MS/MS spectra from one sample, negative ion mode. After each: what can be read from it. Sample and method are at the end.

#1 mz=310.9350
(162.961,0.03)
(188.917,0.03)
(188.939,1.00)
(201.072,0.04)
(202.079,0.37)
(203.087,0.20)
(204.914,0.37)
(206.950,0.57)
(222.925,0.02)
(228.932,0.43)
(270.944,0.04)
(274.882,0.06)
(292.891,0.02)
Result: Reads as inorganic or metal-containing ion. Estimated probability 0.80. The spectrum may be mixed. tR 7.9 min. CE 30.

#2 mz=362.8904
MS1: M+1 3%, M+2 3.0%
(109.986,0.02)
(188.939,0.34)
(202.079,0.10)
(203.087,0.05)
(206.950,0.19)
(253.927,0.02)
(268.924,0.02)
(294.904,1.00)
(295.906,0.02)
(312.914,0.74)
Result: Reads as inorganic or metal-containing ion. Estimated probability 0.80. tR 7.9 min. CE 30.

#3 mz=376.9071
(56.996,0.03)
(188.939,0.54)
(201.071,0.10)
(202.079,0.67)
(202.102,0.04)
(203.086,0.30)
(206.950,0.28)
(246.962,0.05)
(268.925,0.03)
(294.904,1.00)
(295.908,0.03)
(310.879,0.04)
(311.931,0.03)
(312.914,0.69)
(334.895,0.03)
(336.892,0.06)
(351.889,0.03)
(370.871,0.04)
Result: Reads as inorganic or metal-containing ion. Estimated probability 0.80. tR 7.9 min. CE 30.

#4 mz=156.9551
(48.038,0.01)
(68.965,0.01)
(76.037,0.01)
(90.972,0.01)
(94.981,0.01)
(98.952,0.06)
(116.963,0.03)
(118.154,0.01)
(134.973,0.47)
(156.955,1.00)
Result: Reads as inorganic or metal-containing ion. Estimated probability 0.80. tR 7.9 min. CE 30.

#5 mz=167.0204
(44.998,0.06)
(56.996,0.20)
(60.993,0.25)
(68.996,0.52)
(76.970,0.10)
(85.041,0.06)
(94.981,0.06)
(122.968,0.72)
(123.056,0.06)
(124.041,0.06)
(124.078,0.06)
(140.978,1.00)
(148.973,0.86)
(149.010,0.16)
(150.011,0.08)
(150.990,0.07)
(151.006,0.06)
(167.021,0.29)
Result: Neutral losses: H2O to 149.010. tR 7.9 min. CE 30.

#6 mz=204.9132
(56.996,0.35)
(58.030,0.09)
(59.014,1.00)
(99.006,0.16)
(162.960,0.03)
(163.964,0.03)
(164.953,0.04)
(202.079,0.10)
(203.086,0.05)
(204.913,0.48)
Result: No annotation. tR 7.9 min. CE 30.

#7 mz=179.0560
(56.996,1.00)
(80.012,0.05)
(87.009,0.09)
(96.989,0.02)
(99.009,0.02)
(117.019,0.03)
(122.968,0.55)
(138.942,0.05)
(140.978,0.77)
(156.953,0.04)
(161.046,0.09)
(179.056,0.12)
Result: Fragments: 161.046 C6H9O5-, 87.009 C3H3O3-. Best ion formula, uncertain: C6H11O6-. Some main peaks are unassigned, so the spectrum may be mixed. The spectrum may be mixed. tR 7.9 min. CE 30.

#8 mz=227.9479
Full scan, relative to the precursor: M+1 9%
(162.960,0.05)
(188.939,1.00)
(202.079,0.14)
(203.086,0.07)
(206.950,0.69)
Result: Reads as inorganic or metal-containing ion. Estimated probability 0.80. tR 7.9 min. CE 30.

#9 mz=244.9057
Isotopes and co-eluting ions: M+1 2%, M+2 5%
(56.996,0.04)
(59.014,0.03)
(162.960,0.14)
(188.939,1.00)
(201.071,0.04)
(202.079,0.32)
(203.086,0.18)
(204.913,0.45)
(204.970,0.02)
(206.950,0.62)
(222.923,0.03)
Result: Reads as inorganic or metal-containing ion. Estimated probability 0.80. tR 7.9 min. CE 30.

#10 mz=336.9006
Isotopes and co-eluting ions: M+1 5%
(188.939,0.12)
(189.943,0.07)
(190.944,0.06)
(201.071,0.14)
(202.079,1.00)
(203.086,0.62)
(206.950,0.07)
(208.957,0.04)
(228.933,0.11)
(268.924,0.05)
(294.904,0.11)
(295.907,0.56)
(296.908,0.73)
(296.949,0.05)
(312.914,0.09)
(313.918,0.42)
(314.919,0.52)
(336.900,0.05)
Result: Reads as inorganic or metal-containing ion. Estimated probability 0.80. tR 7.9 min. CE 30.

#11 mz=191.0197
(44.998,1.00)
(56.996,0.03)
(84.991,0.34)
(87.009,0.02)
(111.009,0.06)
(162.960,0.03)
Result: Peaks explained: 111.009 C5H3O3-, 44.998 CHO2-. [M-H]- of C6H8O7; best candidate, uncertain: Citric acid, O=C(O)CC(O)(CC(=O)O)C(=O)O. Likely class: Carboxylic acids and derivatives. Estimated probability 0.70. The spectrum may be mixed. tR 7.9 min. CE 30.
Ranked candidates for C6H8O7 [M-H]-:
- Citric acid, O=C(O)CC(O)(CC(=O)O)C(=O)O (70%)
- 2-(formyloxymethyl)-2-hydroxybutanedioic acid, O=COCC(O)(CC(=O)O)C(=O)O (8%)
- 2-(dioxiran-3-ylmethyl)-2-hydroxybutanedioic acid, O=C(O)CC(O)(CC1OO1)C(=O)O (4%)
- other (18%)

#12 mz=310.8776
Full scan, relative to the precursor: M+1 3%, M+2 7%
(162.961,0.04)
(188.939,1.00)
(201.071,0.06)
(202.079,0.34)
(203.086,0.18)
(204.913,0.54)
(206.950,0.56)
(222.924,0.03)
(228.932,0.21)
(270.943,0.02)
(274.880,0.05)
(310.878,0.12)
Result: Reads as inorganic or metal-containing ion. Estimated probability 0.80. tR 7.9 min. CE 30.

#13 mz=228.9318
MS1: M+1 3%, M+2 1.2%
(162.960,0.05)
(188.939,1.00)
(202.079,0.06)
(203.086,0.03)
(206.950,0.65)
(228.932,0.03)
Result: Reads as inorganic or metal-containing ion. Estimated probability 0.80. tR 7.9 min. CE 30.

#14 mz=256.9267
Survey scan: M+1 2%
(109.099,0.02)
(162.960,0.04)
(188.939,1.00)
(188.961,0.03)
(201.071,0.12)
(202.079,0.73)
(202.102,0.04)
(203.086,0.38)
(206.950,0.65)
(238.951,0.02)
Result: Reads as inorganic or metal-containing ion. Estimated probability 0.80. tR 7.9 min. CE 30.

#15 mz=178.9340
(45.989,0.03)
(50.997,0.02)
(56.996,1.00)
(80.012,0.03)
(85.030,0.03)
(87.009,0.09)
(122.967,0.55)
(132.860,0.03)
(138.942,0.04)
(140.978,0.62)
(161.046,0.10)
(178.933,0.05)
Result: Reads as inorganic or metal-containing ion. Estimated probability 0.80. tR 7.9 min. CE 30.

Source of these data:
Mass spectrometer: Thermo Orbitrap Exploris 120
This injection: run type: pooled QC; chromatography: HILIC; ACQUITY UPLC BEH Amide (150 x 2.1 mm, 1.7 μm); material: Tumor cells
Title: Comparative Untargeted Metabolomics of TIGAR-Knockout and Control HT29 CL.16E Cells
